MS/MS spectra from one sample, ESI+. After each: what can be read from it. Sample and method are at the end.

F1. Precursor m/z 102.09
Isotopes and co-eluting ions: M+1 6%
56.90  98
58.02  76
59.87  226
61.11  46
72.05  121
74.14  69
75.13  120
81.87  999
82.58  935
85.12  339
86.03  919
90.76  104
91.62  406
Ion formula probably C5H12NO+. The call may need more than this one scan. Retention 809 s. Collision energy 35.

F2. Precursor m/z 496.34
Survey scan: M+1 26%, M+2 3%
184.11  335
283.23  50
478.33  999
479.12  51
Ion formula probably C24H51NO7P+. The call may need more than this one scan. (p = 0.84). Retention 804 s. Collision energy 35.

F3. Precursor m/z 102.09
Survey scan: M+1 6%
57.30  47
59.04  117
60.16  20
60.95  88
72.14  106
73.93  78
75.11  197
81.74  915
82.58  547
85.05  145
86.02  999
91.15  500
Ion formula probably C5H12NO+. The call may need more than this one scan. Retention 816 s. Collision energy 35.

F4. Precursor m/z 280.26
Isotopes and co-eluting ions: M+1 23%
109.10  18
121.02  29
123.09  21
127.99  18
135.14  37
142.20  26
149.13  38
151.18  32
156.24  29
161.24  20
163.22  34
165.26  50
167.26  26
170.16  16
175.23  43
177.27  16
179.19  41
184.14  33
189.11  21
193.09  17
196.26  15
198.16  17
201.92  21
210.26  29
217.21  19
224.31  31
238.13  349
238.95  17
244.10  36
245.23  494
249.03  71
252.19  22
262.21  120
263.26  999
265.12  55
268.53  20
Ion formula probably C18H34NO+. The call may need more than this one scan. (p = 0.72). Retention 813 s. Collision energy 35.

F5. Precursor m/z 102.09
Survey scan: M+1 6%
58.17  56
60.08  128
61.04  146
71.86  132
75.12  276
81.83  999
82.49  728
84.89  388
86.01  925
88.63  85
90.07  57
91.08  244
Ion formula probably C5H12NO+. The call may need more than this one scan. Retention 814 s. Collision energy 35.

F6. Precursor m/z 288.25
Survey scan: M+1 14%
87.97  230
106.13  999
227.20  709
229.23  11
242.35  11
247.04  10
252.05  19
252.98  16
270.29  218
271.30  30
Ion formula probably C16H34NO3+. The call may need more than this one scan. Retention 812 s. Collision energy 35.

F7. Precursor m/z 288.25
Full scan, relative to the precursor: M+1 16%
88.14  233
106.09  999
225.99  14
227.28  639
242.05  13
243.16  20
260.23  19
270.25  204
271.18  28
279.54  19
Ion formula probably C16H34NO3+. The call may need more than this one scan. Retention 819 s. Collision energy 35.

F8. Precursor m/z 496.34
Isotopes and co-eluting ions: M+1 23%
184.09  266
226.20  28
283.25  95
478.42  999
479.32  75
Ion formula probably C24H51NO7P+. The call may need more than this one scan. Retention 810 s. Collision energy 35.

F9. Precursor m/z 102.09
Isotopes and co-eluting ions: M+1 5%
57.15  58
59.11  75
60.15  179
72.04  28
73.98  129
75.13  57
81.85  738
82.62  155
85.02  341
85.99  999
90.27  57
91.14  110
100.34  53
Ion formula probably C5H12NO+. The call may need more than this one scan. Retention 802 s. Collision energy 35.

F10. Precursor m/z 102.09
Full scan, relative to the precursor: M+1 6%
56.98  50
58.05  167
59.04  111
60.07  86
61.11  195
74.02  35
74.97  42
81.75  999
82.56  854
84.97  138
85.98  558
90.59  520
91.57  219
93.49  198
Ion formula probably C5H12NO+. The call may need more than this one scan. Retention 807 s. Collision energy 35.

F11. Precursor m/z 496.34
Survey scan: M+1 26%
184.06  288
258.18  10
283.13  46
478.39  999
Ion formula probably C24H51NO7P+. The call may need more than this one scan. Retention 808 s. Collision energy 35.

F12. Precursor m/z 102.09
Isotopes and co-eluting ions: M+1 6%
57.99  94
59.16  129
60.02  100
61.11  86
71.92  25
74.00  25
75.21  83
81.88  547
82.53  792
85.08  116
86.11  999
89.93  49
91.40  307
Ion formula probably C5H12NO+. The call may need more than this one scan. Retention 811 s. Collision energy 35.

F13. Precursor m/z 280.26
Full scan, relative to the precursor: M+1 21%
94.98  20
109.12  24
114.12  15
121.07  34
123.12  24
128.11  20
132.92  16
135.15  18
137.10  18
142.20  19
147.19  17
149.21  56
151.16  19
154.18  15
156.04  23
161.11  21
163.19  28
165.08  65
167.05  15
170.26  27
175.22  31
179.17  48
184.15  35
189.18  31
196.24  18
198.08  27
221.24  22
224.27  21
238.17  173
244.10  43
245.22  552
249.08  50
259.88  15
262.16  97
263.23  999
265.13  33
Ion formula probably C18H34NO+. The call may need more than this one scan. Retention 811 s. Collision energy 35.

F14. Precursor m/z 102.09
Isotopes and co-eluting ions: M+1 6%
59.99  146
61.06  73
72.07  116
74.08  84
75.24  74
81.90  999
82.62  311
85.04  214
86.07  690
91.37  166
Ion formula probably C5H12NO+. The call may need more than this one scan. Retention 812 s. Collision energy 35.

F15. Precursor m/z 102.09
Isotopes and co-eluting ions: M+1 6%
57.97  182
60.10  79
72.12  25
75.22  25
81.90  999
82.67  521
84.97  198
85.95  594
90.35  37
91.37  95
Ion formula probably C5H12NO+. The call may need more than this one scan. Retention 800 s. Collision energy 35.
